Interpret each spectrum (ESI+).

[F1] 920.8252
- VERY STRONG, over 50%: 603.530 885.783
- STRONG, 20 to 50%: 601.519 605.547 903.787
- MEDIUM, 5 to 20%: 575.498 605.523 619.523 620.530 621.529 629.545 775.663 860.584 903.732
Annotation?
Best ion formula, uncertain: C57H110NO7+. Retention 583 s.

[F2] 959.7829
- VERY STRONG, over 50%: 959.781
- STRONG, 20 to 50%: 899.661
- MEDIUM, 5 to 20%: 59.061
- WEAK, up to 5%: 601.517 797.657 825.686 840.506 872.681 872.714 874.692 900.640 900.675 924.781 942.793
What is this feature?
Ion formula C61H103N2O6+; adduct and structure open. This ion alone may not settle the call. Retention 592 s.

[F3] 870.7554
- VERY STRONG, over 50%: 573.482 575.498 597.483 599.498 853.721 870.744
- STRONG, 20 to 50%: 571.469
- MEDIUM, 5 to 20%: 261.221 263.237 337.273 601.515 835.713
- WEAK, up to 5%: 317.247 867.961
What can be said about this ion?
Ion formula C55H100NO6+; adduct and structure open. Retention 600 s.

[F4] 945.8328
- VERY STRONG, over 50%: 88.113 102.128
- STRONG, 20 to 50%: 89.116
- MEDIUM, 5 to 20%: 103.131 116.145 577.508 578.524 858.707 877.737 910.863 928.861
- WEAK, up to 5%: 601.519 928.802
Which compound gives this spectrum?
Small ions: 102.128 C6H16N+, 88.113 C5H14N+. Retention 616 s.

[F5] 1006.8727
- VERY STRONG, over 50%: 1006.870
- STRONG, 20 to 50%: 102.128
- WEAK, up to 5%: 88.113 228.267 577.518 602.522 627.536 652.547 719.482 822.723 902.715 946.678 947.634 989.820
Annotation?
Small ions: 102.128 C6H16N+, 88.113 C5H14N+. Retention 619 s.

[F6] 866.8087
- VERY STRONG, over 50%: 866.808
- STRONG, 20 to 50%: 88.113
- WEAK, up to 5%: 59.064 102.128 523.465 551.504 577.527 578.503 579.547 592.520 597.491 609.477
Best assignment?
Small ions: 102.128 C6H16N+, 88.113 C5H14N+. Retention 620 s.

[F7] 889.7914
- VERY STRONG, over 50%: 889.792 [C55H105N2O6+ (precursor)]
- MEDIUM, 5 to 20%: 59.062 575.499 [C32H67N2O6+] 577.514 [C32H69N2O6+] 601.512 [C34H69N2O6+]
- WEAK, up to 5%: 263.231 [C13H31N2O3+] 573.477 [C36H63NO4+•] 591.523 [C37H69NO4+•] 592.532 [C37H70NO4+] 602.506 603.528 [C34H71N2O6+] 857.752 [C54H99NO6+•] 871.836 874.768 [C54H102N2O6+•]
What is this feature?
Best ion formula, uncertain: C55H105N2O6+. This ion alone may not settle the call. Retention 623 s.

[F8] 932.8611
- VERY STRONG, over 50%: 932.860 [C59H114NO6+ (precursor)]
- STRONG, 20 to 50%: 102.129
- WEAK, up to 5%: 60.083 74.099 88.114 575.493 577.499 577.523 603.536 [C39H71O4+] 651.528 915.899 929.866
Annotation?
Best ion formula, uncertain: C59H114NO6+. A better scan would help confirm this. Retention 623 s.

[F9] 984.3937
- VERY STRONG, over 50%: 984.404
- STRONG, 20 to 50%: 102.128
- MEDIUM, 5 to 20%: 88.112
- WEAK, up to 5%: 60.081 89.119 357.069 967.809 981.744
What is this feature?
Small ions: 102.128 C6H16N+, 88.112 C5H14N+. Retention 626 s.

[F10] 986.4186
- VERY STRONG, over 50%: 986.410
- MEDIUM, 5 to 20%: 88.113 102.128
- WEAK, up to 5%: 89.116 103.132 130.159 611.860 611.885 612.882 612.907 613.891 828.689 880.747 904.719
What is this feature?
Small ions: 102.128 C6H16N+, 88.113 C5H14N+. Retention 629 s.

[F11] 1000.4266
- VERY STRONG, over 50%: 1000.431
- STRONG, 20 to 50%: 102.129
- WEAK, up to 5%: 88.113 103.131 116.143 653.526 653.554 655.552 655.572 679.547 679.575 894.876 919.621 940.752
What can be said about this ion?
Small ions: 116.143 C7H18N+, 102.129 C6H16N+, 88.113 C5H14N+. Retention 629 s.

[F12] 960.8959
- VERY STRONG, over 50%: 960.888 [C61H118NO6+ (precursor)]
- MEDIUM, 5 to 20%: 88.112 102.128 737.637 943.812
- WEAK, up to 5%: 74.096 606.559 673.515 737.667 [C46H89O6+] 859.744 925.774 925.803 943.867 [C61H115O6+ (loss of NH3)] 943.945
Identity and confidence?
Best ion formula, uncertain: C61H118NO6+. Retention 649 s.

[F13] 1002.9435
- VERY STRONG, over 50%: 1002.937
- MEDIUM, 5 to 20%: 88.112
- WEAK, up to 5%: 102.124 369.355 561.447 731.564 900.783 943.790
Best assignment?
Best ion formula, uncertain: C64H124NO6+. Retention 667 s.

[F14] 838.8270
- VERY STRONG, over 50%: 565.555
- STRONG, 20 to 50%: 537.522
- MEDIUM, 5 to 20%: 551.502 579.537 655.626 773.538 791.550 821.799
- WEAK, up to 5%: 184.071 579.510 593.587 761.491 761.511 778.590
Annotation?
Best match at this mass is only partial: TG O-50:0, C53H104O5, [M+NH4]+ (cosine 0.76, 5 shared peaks). Retention 672 s.

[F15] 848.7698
- VERY STRONG, over 50%: 848.768 [C53H102NO6+ (precursor)]
- STRONG, 20 to 50%: 549.484 [C35H65O4+] 575.498
- MEDIUM, 5 to 20%: 551.501 [C35H67O4+] 577.516 [C37H69O4+] 603.525 [C38H69NO4+•]
- WEAK, up to 5%: 471.056 760.549 761.570 761.592 761.620 831.871 831.884 846.034
Best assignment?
Ion formula C53H102NO6+; adduct and structure open. Class: Glycerolipids. Retention 673 s.

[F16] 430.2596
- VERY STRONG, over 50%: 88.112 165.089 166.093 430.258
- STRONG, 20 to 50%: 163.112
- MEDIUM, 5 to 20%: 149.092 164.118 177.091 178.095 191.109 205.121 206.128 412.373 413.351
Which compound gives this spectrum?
Small ions: 163.112 C11H15O+, 88.112 C5H14N+. Retention 689 s.

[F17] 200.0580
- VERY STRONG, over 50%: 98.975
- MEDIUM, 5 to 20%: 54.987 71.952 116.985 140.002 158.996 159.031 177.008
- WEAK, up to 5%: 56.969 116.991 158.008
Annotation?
Probably not a sample metabolite as such: calcium adduct ion, CaC7H14NO3+. Retention 691 s.

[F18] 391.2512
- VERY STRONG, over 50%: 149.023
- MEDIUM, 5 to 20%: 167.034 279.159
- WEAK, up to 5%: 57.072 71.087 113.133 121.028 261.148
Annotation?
Ranked ion formulas (unconfirmed): C20H39O5S+ (77% of fragment height). Retention 1015 s.

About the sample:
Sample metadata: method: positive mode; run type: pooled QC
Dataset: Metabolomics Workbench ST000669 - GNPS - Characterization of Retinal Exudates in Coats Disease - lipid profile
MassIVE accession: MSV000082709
